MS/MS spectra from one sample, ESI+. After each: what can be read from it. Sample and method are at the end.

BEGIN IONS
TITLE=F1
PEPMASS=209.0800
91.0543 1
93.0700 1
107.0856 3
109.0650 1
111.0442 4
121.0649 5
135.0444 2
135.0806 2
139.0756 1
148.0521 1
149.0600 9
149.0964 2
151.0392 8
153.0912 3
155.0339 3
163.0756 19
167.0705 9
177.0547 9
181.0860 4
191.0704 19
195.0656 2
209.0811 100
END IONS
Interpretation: Neutral losses: H2O to 191.0704, CH4O to 177.0547, C2H2O to 167.0705, CH2O2 to 163.0756. Small ions: 167.0705 C9H11O3+, 155.0339 C7H7O4+, 153.0912 C9H13O2+, 149.0964 C10H13O+, 139.0756 C8H11O2+, 135.0806 C9H11O+, 121.0649 C8H9O+, 111.0442 C6H7O2+, 109.0650 C7H9O+, 107.0856 C8H11+, 93.0700 C7H9+, 91.0543 C7H7+. Formula: undetermined. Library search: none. Observed at 217 s.

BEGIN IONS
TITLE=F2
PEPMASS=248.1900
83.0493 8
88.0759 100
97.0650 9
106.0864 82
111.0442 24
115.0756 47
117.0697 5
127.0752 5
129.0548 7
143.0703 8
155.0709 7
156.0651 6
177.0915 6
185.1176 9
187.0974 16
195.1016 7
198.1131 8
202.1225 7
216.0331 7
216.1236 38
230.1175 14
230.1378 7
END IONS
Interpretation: Formula: undetermined. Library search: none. Observed at 181 s.

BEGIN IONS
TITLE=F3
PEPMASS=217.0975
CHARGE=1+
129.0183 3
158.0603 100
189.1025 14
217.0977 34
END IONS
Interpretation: Likely formula C12H12N2O2 ([M+H]+, ion C12H13N2O2+). Observed at 190 s.
Peaks:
  158.0603 = C10H8NO+ loss of C2H5NO
  189.1025 = C11H13N2O+ loss of CO
  217.0977 = C12H13N2O2+ (precursor)
Structure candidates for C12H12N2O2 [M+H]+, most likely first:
  N-(1H-indol-3-ylmethyl)-2-oxopropanamide, CC(=O)C(=O)NCc1c[nH]c2ccccc12 0.10
  CC(=O)N(C=O)Cc1c[nH]c2ccccc12 (in silico) 0.06
  N-[2-(1H-indol-3-yl)ethyl]-2-oxoacetamide, O=CC(=O)NCCc1c[nH]c2ccccc12 0.03
  not listed 0.81

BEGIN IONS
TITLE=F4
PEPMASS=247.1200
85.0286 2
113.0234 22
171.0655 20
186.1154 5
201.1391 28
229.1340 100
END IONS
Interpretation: Formula: undetermined. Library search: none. Observed at 214 s.

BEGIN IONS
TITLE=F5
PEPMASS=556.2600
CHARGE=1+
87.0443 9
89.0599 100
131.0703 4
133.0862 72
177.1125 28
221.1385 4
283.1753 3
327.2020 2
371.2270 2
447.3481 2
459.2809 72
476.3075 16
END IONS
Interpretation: Small ions: 133.0862 C6H13O3+, 89.0599 C4H9O2+, 87.0443 C4H7O2+. Formula: undetermined. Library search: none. Observed at 221 s.

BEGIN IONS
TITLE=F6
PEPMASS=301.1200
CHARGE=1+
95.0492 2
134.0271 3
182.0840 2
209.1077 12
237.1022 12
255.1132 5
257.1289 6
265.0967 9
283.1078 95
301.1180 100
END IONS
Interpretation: Likely formula C16H16N2O4 ([M+H]+, ion C16H17N2O4+). Observed at 210 s.
Peaks:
  209.1077 = C14H13N2+ loss of C2H4O4
  237.1022 = C15H13N2O+ loss of CH2O2 + H2O
  255.1132 = C15H15N2O2+ loss of CH2O2
  257.1289 = C15H17N2O2+ loss of CO2
  265.0967 = C16H13N2O2+ loss of 2 H2O
  283.1078 = C16H15N2O3+ loss of H2O
  301.1180 = C16H17N2O4+ (precursor)
Structure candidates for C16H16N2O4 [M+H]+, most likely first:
  O=C(O)CCc1ccnc(-c2cc(CCC(=O)O)ccn2)c1 0.06
  Nc1ccc(-c2ccc(N)c(CC(=O)O)c2)cc1CC(=O)O 0.04
  not listed 0.90

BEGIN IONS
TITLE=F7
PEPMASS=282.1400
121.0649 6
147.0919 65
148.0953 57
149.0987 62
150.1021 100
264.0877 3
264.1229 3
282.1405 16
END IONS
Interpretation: Small ions: 147.0919 C9H11N2+. Formula: undetermined. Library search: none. Observed at 199 s.

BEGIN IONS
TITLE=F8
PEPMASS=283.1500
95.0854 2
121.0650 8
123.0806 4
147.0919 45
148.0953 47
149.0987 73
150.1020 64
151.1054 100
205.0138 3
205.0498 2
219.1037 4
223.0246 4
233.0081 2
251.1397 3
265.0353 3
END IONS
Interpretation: Formula: undetermined. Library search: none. Observed at 201 s.

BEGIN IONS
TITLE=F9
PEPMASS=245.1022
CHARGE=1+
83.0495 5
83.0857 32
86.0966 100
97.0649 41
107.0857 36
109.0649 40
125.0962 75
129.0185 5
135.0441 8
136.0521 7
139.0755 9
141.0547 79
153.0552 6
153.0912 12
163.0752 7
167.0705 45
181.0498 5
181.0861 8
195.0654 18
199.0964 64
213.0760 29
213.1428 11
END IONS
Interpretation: Neutral losses: CH4O to 213.0760, CH2O2 to 199.0964. Small ions: 167.0705 C9H11O3+, 153.0912 C9H13O2+, 153.0552 C8H9O3+, 141.0547 C7H9O3+, 139.0755 C8H11O2+, 129.0185 C5H5O4+, 125.0962 C8H13O+, 109.0649 C7H9O+, 107.0857 C8H11+, 97.0649 C6H9O+, 86.0966 C5H12N+, 83.0857 C6H11+, 83.0495 C5H7O+. Formula: undetermined. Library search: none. Observed at 190 s.

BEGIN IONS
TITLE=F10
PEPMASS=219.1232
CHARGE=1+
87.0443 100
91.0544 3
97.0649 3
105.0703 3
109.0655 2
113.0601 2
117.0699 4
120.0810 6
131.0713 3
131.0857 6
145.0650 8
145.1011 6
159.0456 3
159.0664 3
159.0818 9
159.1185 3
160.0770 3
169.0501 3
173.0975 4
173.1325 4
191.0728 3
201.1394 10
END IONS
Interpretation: Best ion formula, uncertain: C10H19O5+. This ion alone may not settle the call. Observed at 220 s.
Peaks:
  87.0443 = C4H7O2+
  117.0699 = C9H9+

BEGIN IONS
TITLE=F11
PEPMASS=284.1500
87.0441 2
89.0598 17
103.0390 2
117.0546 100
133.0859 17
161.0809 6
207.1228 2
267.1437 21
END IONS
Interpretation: Best ion formula, uncertain: C14H22NO5+. This ion alone may not settle the call. Observed at 199 s.
Peaks:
  89.0598 = C4H9O2+
  117.0546 = C5H9O3+
  133.0859 = C6H13O3+
  161.0809 = C7H13O4+

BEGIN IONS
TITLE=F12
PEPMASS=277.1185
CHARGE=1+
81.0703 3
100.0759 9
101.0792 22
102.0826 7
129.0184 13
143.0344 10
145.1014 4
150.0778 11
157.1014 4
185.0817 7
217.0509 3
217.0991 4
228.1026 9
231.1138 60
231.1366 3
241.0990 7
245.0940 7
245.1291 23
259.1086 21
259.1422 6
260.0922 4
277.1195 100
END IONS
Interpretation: Likely formula C14H16N2O4 ([M+H]+, ion C14H17N2O4+). Observed at 219 s.
Peaks:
  81.0703 = C6H9+
  100.0759 = C5H10NO+
  129.0184 = C5H5O4+
  143.0344 = C6H7O4+
  157.1014 = C12H13+
  185.0817 = C9H13O4+ loss of C5H4N2
  231.1138 = C13H15N2O2+ loss of CH2O2
  259.1086 = C14H15N2O3+ loss of H2O
  260.0922 = C14H14NO4+ loss of NH3
  277.1195 = C14H17N2O4+ (precursor)

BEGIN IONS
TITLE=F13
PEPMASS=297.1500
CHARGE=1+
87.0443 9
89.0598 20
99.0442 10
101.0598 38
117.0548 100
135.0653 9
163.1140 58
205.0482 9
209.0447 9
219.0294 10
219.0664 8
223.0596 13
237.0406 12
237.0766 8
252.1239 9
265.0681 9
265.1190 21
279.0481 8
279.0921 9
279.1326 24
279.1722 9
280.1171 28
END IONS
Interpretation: Small ions: 117.0548 C5H9O3+, 101.0598 C5H9O2+, 99.0442 C5H7O2+, 89.0598 C4H9O2+, 87.0443 C4H7O2+. Formula: undetermined. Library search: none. Observed at 183 s.

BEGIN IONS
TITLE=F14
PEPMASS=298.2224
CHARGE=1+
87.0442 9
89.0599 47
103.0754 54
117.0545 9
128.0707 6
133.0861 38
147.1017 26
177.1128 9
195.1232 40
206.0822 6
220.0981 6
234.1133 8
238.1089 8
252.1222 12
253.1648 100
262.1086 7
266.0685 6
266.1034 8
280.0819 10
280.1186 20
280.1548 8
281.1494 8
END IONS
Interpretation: Likely formula C13H28O6 ([M+NH4]+, ion C13H32NO6+). This scan alone may not settle the call. Observed at 195 s.
Peaks:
  87.0442 = C4H7O2+
  89.0599 = C4H9O2+
  103.0754 = C5H11O2+
  117.0545 = C5H9O3+
  133.0861 = C6H13O3+
  147.1017 = C7H15O3+
  195.1232 = C8H19O5+
  253.1648 = C11H25O6+ loss of C2H7N

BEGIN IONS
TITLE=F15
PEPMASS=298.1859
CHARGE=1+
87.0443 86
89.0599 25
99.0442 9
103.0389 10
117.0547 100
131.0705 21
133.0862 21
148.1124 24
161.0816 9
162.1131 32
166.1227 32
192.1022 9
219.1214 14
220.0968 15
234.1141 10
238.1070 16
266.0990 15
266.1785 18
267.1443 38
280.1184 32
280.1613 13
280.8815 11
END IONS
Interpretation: Neutral losses: CH5N to 267.1443. Small ions: 162.1131 C7H16NO3+, 133.0862 C6H13O3+, 89.0599 C4H9O2+, 87.0443 C4H7O2+. Ranked ion formulas (unconfirmed): C12H28NO7+ (64% of fragment height). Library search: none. Observed at 201 s.

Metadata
Source given for the study: environmental samples
Mass spectrometer: Q Exactive
Preparation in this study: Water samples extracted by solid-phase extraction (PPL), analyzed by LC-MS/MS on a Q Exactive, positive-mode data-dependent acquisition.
Extract: solid-phase extraction (PPL)
Setting: coral reef, Moorea
Material: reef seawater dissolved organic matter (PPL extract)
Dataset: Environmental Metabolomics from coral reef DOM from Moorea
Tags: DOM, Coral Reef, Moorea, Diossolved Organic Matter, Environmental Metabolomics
